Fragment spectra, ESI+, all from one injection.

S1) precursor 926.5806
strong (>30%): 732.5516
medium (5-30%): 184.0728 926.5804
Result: Tentatively the lipid SHexCer 42:3;O2 (C48H89NO11S, [M+K]+). Another ion of the same compound would help confirm this. Estimated probability 0.56. RT 6.4 min.
Peaks: 184.0728 = C7H15KNO2+ | 926.5804 = C48H89KNO11S+ (precursor)

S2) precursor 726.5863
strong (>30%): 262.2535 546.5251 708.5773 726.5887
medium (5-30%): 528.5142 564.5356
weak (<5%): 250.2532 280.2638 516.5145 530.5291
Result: Tentatively the lipid HexCer 36:2;O2 (C42H79NO8, [M+H]+). Estimated probability 0.58. RT 6.4 min.
Peaks: 262.2535 = C18H32N+ | 280.2638 = C18H34NO+ | 528.5142 = C36H66NO+ | 546.5251 = C36H68NO2+ | 564.5356 = C36H70NO3+ | 708.5773 = C42H78NO7+ (loss of H2O) | 726.5887 = C42H80NO8+ (precursor)

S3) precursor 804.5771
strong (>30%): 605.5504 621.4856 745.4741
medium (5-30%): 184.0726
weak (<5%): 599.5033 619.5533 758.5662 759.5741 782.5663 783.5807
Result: Ion formula probably C43H83NO10P+. This scan alone may not settle the call. Estimated probability 0.72. RT 6.4 min.
Peaks: 184.0726 = C5H15NO4P+ | 605.5504 = C39H73O4+ | 758.5662 = C42H81NO8P+ (loss of CH2O2)

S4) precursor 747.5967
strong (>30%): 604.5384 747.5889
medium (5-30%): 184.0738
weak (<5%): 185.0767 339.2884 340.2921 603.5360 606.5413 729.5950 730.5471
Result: Formula candidates: C41H84N2O7P+, score 0.17. RT 6.5 min.

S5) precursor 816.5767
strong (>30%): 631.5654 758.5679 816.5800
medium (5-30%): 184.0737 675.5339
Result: Likely the lipid PS 38:2 (C44H82NO10P, [M+H]+). This scan alone may not settle the call. Estimated probability 0.74. RT 6.5 min.
Peaks: 184.0737 = C5H15NO4P+ | 631.5654 = C41H75O4+ | 675.5339 = C38H76O7P+ | 758.5679 = C42H81NO8P+ (loss of C2H2O2) | 816.5800 = C44H83NO10P+ (precursor)

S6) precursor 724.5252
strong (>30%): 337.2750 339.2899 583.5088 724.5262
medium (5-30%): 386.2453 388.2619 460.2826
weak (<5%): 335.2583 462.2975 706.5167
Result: Tentatively the lipid PE O-36:5 (C41H74NO7P, [M+H]+). Estimated probability 0.64. RT 6.5 min.
Peaks: 337.2750 = C21H37O3+ | 339.2899 = C21H39O3+ | 386.2453 = C20H37NO4P+ | 460.2826 = C23H43NO6P+ | 462.2975 = C23H45NO6P+ | 583.5088 = C39H67O3+ | 706.5167 = C41H73NO6P+ (loss of H2O) | 724.5262 = C41H75NO7P+ (precursor)

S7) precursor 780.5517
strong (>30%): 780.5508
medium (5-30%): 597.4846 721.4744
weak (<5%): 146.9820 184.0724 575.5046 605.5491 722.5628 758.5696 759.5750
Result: Likely the lipid PC 34:2 (C42H80NO8P, [M+Na]+). Another ion of the same compound would help confirm this. Estimated probability 0.81. RT 6.5 min.
Peaks: 146.9820 = C2H5NaO4P+ | 721.4744 = C39H71NaO8P+ (loss of C3H9N) | 780.5508 = C42H80NNaO8P+ (precursor)

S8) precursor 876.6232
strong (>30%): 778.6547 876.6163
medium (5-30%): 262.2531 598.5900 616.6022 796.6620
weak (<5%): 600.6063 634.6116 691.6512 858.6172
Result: Tentatively the lipid SHexCer 41:2;O2 (C47H89NO11S, [M+H]+). Estimated probability 0.50. RT 6.6 min.
Peaks: 262.2531 = C18H32N+ | 616.6022 = C41H78NO2+ | 778.6547 = C47H88NO7+ (loss of H2O4S) | 796.6620 = C47H90NO8+ (loss of SO3) | 876.6163 = C47H90NO11S+ (precursor)

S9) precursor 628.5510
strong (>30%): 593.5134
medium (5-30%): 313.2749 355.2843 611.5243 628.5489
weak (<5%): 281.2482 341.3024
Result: Ion formula probably C37H74NO6+. RT 6.6 min.
Peaks: 313.2749 = C19H37O3+ | 355.2843 = C21H39O4+ | 593.5134 = C37H69O5+ (loss of H2O + NH3) | 611.5243 = C37H71O6+ (loss of NH3) | 628.5489 = C37H74NO6+ (precursor)

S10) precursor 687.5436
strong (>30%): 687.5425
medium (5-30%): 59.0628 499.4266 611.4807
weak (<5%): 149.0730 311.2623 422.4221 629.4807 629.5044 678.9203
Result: Formula candidates: C38H76N2O6P+, score 0.13. RT 6.6 min.

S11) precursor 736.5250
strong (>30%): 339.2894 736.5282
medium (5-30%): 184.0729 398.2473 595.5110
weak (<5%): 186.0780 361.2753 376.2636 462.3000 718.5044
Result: Ion formula probably C42H75NO7P+. Estimated probability 0.78. RT 6.6 min.
Peaks: 184.0729 = C5H15NO4P+ | 339.2894 = C21H39O3+ | 361.2753 = C23H37O3+ | 462.3000 = C23H45NO6P+ | 595.5110 = C40H67O3+ | 736.5282 = C42H75NO7P+ (precursor)

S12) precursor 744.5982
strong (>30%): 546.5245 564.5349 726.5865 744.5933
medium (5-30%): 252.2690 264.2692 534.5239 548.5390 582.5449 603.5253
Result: Tentatively the lipid HexCer 36:1;O3 (C42H81NO9, [M+H]+). Estimated probability 0.54. RT 6.6 min.
Peaks: 252.2690 = C17H34N+ | 264.2692 = C18H34N+ | 534.5239 = C35H68NO2+ | 546.5245 = C36H68NO2+ | 548.5390 = C36H70NO2+ | 564.5349 = C36H70NO3+ | 582.5449 = C36H72NO4+ | 726.5865 = C42H80NO8+ (loss of H2O) | 744.5933 = C42H82NO9+ (precursor)

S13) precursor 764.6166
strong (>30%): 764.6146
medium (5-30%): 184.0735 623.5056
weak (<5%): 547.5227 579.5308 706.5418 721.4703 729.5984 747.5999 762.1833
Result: Tentatively the lipid PC O-34:0;O (C42H86NO8P, [M+H]+). Estimated probability 0.61. RT 6.7 min.
Peaks: 184.0735 = C5H15NO4P+ | 547.5227 = C33H72O3P+ | 623.5056 = C34H72O7P+ | 706.5418 = C38H77NO8P+ (loss of C4H10) | 764.6146 = C42H87NO8P+ (precursor)

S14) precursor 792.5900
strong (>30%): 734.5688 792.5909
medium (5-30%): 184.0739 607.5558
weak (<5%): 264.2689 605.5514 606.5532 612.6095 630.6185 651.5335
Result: Ion formula probably C46H83NO7P+. RT 6.7 min.

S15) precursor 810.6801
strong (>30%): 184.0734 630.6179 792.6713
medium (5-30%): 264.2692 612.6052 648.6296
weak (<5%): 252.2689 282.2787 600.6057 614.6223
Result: Losses from the precursor: H2O to 792.6713, C6H12O6 to 630.6179. RT 6.7 min.

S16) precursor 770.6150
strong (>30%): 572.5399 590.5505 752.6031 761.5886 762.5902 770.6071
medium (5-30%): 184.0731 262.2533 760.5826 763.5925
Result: Losses from the precursor: H2O to 752.6031, C6H12O6 to 590.5505. RT 6.8 min.

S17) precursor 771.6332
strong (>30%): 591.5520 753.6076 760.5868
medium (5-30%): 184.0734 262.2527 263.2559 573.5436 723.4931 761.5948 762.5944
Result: Tentatively the lipid SM 39:2;O2 (C44H87N2O6P, [M+H]+). Estimated probability 0.69. RT 6.8 min.
Peaks: 184.0734 = C5H15NO4P+ | 262.2527 = C18H32N+ | 753.6076 = C44H84NO6P+•

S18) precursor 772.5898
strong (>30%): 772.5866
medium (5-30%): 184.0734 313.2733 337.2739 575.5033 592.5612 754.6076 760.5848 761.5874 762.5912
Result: Ion formula probably C43H83NO8P+. RT 6.8 min.
Peaks: 184.0734 = C5H15NO4P+ | 313.2733 = C19H37O3+ | 337.2739 = C21H37O3+ | 575.5033 = C37H67O4+ | 772.5866 = C43H83NO8P+ (precursor)

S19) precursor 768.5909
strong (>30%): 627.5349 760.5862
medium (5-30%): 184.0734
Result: Likely formula C44H82NO7P ([M+H]+, ion C44H83NO7P+). Estimated probability 0.75. RT 6.9 min.
Peaks: 184.0734 = C5H15NO4P+ | 627.5349 = C41H71O4+

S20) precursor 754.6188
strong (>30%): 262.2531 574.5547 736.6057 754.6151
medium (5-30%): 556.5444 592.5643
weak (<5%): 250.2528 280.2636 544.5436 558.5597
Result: Tentatively the lipid HexCer 38:2;O2 (C44H83NO8, [M+H]+). Estimated probability 0.65. RT 7.0 min.
Peaks: 262.2531 = C18H32N+ | 280.2636 = C18H34NO+ | 556.5444 = C38H70NO+ | 574.5547 = C38H72NO2+ | 592.5643 = C38H74NO3+ | 736.6057 = C44H82NO7+ (loss of H2O) | 754.6151 = C44H84NO8+ (precursor)

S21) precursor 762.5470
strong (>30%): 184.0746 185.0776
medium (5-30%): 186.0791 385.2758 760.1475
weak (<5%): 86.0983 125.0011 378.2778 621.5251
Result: Ion formula probably C44H77NO7P+. Class: Glycerophospholipids. Estimated probability 0.78. RT 7.0 min.
Peaks: 125.0011 = C2H6O4P+ | 184.0746 = C5H15NO4P+ | 385.2758 = C25H37O3+

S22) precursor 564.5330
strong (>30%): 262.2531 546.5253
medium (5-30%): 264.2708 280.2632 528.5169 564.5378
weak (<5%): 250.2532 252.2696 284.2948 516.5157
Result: Tentatively the lipid Cer 36:2;O2 (C36H69NO3, [M+H]+). Estimated probability 0.58. RT 7.0 min.
Peaks: 250.2532 = C17H32N+ | 262.2531 = C18H32N+ | 264.2708 = C18H34N+ | 280.2632 = C18H34NO+ | 528.5169 = C36H66NO+ (loss of 2 H2O) | 546.5253 = C36H68NO2+ (loss of H2O) | 564.5378 = C36H70NO3+ (precursor)

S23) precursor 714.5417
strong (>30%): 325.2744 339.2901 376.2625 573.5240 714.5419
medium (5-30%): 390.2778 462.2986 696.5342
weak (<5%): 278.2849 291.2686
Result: Ion formula probably C40H77NO7P+. RT 7.1 min.
Peaks: 325.2744 = C20H37O3+ | 339.2901 = C21H39O3+ | 462.2986 = C23H45NO6P+ | 573.5240 = C38H69O3+ | 696.5342 = C40H75NO6P+ (loss of H2O) | 714.5419 = C40H77NO7P+ (precursor)

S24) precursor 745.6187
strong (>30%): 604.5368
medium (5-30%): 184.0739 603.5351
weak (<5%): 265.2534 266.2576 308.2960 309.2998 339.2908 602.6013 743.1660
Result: Tentatively the lipid PE-Cer 40:1;O2 (C42H85N2O6P, [M+H]+). Estimated probability 0.57. RT 7.1 min.
Peaks: 184.0739 = C5H15NO4P+

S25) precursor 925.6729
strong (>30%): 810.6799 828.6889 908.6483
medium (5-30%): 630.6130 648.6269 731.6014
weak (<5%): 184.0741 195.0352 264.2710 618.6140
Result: Composition C48H97N2O12S+; not identified further. Estimated probability 0.97. RT 7.2 min.
Peaks: 648.6269 = C42H82NO3+ | 828.6889 = C48H94NO9+ (loss of H3NO3S) | 908.6483 = C48H94NO12S+ (loss of NH3)

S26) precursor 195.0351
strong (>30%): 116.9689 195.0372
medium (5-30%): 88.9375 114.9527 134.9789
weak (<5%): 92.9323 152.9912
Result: Reads as inorganic or metal-containing ion. Estimated probability 0.80. RT 7.2 min.

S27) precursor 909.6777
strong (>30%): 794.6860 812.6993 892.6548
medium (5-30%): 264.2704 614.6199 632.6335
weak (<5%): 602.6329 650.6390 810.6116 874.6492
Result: Ion formula probably C48H97N2O11S+. RT 7.2 min.

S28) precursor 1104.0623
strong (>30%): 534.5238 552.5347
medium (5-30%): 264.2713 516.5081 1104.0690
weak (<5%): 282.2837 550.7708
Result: Ion formula probably C70H139N2O6+. Some main peaks are unassigned, so the spectrum may be mixed. RT 7.3 min.

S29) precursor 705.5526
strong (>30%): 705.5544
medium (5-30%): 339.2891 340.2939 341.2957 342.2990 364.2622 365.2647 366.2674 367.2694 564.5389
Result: Ion formula probably C38H78N2O7P+. Estimated probability 0.72. RT 7.3 min.
Peaks: 339.2891 = C21H39O3+ | 342.2990 = C20H40NO3+ | 564.5389 = C36H70NO3+ | 705.5544 = C38H78N2O7P+ (precursor)

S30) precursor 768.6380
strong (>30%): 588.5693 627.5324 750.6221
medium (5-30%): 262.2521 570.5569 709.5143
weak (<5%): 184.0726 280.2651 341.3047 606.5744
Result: Tentatively the lipid HexCer 39:2;O2 (C45H85NO8, [M+H]+). Estimated probability 0.58. RT 7.3 min.
Peaks: 262.2521 = C18H32N+ | 588.5693 = C39H74NO2+ | 750.6221 = C45H84NO7+ (loss of H2O)

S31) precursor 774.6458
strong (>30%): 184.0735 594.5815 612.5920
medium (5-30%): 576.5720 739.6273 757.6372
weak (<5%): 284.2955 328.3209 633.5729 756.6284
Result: Losses from the precursor: C6H10O5 to 612.5920, C6H12O6 to 594.5815. RT 7.5 min.

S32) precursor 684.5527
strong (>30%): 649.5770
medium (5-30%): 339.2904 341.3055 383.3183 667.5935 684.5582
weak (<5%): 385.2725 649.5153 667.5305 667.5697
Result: Composition C43H74NO5+; not identified further. This scan alone may not settle the call. Some main peaks are unassigned, so the spectrum may be mixed. RT 7.6 min.

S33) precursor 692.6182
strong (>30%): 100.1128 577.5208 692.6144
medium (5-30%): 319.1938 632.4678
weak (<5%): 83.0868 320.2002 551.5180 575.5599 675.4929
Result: Ion formula probably C43H82NO5+. Estimated probability 0.65. RT 7.6 min.
Peaks: 83.0868 = C6H11+ | 100.1128 = C6H14N+ | 575.5599 = C42H71+ | 577.5208 = C37H69O4+ | 692.6144 = C43H82NO5+ (precursor)

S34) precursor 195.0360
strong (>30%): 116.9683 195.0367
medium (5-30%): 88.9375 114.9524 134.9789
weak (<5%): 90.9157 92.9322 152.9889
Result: Reads as inorganic or metal-containing ion. Estimated probability 0.80. RT 7.7 min.

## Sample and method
Organism: Mus musculus
Sample metadata: genotype: wild type; treatment: high-fat diet (54% kcal lard); material: sciatic nerve; time: 36 weeks of age; strain: BTBR; method: QTOF positive mode
Dataset: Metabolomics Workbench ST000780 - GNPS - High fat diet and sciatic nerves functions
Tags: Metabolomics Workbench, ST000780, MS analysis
